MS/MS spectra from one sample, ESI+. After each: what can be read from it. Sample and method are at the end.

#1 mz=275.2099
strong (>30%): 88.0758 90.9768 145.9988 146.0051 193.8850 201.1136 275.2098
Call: Best ion formula, uncertain: C15H28N2NaO+. Another ion of the same compound would help confirm this. tR 301 s.

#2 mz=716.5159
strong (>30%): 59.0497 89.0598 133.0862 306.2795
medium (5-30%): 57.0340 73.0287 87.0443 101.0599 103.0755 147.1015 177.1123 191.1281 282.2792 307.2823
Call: Best ion formula, uncertain: C35H74NO13+. The call may need more than this one scan. Confidence 0.61. tR 369 s.
Peak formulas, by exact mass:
57.0340 C3H5O+
59.0497 C3H7O+
73.0287 C3H5O2+
87.0443 C4H7O2+
89.0598 C4H9O2+
101.0599 C5H9O2+
103.0755 C5H11O2+
133.0862 C6H13O3+
147.1015 C7H15O3+
177.1123 C8H17O4+
191.1281 C9H19O4+
282.2792 C18H36NO+
306.2795 C20H36NO+

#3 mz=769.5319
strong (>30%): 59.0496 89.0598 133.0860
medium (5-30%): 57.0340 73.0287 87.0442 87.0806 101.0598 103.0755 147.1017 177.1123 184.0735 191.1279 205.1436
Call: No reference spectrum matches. No confident formula. Small ions: 147.1017 C7H15O3+, 133.0860 C6H13O3+, 103.0755 C5H11O2+, 101.0598 C5H9O2+, 89.0598 C4H9O2+, 87.0806 C5H11O+, 87.0442 C4H7O2+, 73.0287 C3H5O2+, 59.0496 C3H7O+, 57.0340 C3H5O+. tR 403 s.

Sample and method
Mass spectrometer: Q Exactive
Run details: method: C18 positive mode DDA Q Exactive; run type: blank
Dataset: Maternal Infant Mouse Antibiotics
